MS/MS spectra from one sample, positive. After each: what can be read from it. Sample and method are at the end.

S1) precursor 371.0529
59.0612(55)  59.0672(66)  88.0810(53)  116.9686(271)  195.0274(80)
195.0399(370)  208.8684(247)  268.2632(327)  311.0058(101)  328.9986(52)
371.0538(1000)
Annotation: Likely siloxane background ion. A better scan would help confirm this. Retention 3.1 min.

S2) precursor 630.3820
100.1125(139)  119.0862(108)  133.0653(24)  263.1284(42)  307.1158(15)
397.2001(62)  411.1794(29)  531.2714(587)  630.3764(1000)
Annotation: Small ions: 119.0862 C9H11+, 100.1125 C6H14N+. Retention 2.9 min.

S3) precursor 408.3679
89.0618(172)  133.0870(175)  151.0970(37)  177.1128(55)  195.1237(1000)[C8H19O5+]
391.3424(610)[C22H47O5+ (loss of NH3)]  408.3692(348)[C22H50NO5+ (precursor)]
Annotation: [M+NH4]+ of C22H46O5; a weak lead is 2-[2-[2-(2-tetradecoxyethoxy)ethoxy]ethoxy]ethanol, CCCCCCCCCCCCCCOCCOCCOCCOCCO or something close to it. Retention 2.7 min.
Candidates for C22H46O5 [M+NH4]+, with the chance of each: 2-[2-[2-(2-tetradecoxyethoxy)ethoxy]ethoxy]ethanol, CCCCCCCCCCCCCCOCCOCCOCCOCCO, p=0.51; not listed, p=0.49

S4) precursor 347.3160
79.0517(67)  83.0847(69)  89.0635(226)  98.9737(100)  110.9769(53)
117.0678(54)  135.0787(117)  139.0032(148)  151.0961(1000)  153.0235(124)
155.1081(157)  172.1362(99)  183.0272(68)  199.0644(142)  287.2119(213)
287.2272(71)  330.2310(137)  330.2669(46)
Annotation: Best ion formula, uncertain: C20H43O4+. A better scan would help confirm this. Retention 2.8 min.

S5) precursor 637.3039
337.0240(68)[C11H15O8P2+]  393.0854(67)[C15H23O8P2+]  469.1167(41)[C21H27O8P2+]  525.1781(216)[C25H35O8P2+]  581.2405(724)[C29H43O8P2+ (loss of C4H8)]
637.3025(1000)[C33H51O8P2+ (precursor)]
Annotation: Best ion formula, uncertain: C33H51O8P2+. Another ion of the same compound would help confirm this. Retention 2.6 min.

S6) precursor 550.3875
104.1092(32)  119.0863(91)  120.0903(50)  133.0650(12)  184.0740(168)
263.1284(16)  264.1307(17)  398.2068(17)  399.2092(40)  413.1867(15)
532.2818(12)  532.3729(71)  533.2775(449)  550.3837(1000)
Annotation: Ion formula C28H57NO7P+; adduct and structure open. Retention 2.6 min.

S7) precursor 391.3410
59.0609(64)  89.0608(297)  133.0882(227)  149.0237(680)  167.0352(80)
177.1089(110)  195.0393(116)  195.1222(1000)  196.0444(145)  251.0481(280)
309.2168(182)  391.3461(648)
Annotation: Small ions: 89.0608 C4H9O2+, 59.0609 C2H7N2+. Often a marker: 89.0608 (polyethylene glycol unit); isomers are possible. Retention 2.7 min.

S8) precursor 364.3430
89.0604(236)  133.0858(78)  151.0961(1000)[C6H15O4+]  347.3151(294)[C20H43O4+ (loss of NH3)]  364.3418(216)[C20H46NO4+ (precursor)]
Annotation: [M+NH4]+ of C20H42O4; probably 2-[2-(2-tetradecoxyethoxy)ethoxy]ethanol, CCCCCCCCCCCCCCOCCOCCOCCO or a near isomer. Retention 2.8 min.
Candidates for C20H42O4 [M+NH4]+, with the chance of each: 2-[2-(2-tetradecoxyethoxy)ethoxy]ethanol, CCCCCCCCCCCCCCOCCOCCOCCO, p=0.72; not listed, p=0.28

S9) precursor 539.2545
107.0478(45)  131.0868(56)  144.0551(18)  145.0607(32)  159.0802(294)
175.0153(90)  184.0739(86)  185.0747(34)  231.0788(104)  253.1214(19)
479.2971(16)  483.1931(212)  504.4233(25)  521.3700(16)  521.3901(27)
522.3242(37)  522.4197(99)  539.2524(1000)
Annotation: Precursor loses C4H8 to 483.1931. Small ions: 145.0607 C5H9N2O3+. Retention 3.0 min.

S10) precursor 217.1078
55.0568(75)  83.0537(62)  98.9755(110)  99.0435(29)[C5H7O2+]  111.0432(119)[C6H7O2+]
113.0593(23)[C6H9O2+]  115.9625(64)  127.0765(20)[C7H11O2+ (loss of C3H6O3)]  127.0844(24)  129.0561(45)
133.9727(55)  155.0706(302)[C8H11O3+ (loss of C2H6O2)]  157.0150(34)  157.9707(63)  173.0805(356)[C8H13O4+ (loss of C2H4O)]
175.9848(225)  199.0990(37)  217.1067(1000)[C10H17O5+ (precursor)]
Annotation: Tentatively Lactone G (AA-DEG), O=C1CCCCC(=O)OCCOCCO1 (C10H16O5, [M+H]+). Retention 2.9 min.
Candidates, with the chance of each: Lactone G (AA-DEG), O=C1CCCCC(=O)OCCOCCO1 as [M+H]+, p=0.68; bis(2-hydroxyethyl) hexanedioate, O=C(CCCCC(=O)OCCO)OCCO as [M+H-H2O]+, p=0.07; not listed, p=0.25

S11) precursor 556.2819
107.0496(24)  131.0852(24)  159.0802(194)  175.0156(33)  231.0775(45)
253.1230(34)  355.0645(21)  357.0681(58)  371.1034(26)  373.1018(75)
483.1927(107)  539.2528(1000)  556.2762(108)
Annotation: No annotation. Retention 3.0 min.

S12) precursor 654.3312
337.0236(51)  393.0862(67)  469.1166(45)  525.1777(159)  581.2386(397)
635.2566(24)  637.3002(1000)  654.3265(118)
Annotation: Best ion formula, uncertain: C33H54NO8P2+. A better scan would help confirm this. Retention 2.7 min.

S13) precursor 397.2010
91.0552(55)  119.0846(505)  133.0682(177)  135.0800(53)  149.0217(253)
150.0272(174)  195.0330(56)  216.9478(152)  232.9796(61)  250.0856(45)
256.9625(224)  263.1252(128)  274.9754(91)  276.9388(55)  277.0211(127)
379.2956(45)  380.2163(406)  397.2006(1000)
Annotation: Small ions: 91.0552 C7H7+. Retention 2.9 min.

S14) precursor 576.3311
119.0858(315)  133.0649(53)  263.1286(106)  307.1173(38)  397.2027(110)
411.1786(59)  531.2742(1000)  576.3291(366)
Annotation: Precursor loses C2H7N to 531.2742. Small ions: 119.0858 C9H11+. Tentative formulas, best first: C35H46NO6+ (100% of fragment height). Retention 3.1 min.

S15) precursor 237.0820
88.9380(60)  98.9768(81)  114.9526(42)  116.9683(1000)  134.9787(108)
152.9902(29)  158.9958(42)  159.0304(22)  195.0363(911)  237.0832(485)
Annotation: Likely calcium adduct ion: CaC8H21O3S+. Retention 3.0 min.

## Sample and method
Organism: Homo sapiens
Time: baseline
Method: positive mode
Treatment: before aromatase inhibitor therapy
Clinical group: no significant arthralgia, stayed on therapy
Material: serum
Project: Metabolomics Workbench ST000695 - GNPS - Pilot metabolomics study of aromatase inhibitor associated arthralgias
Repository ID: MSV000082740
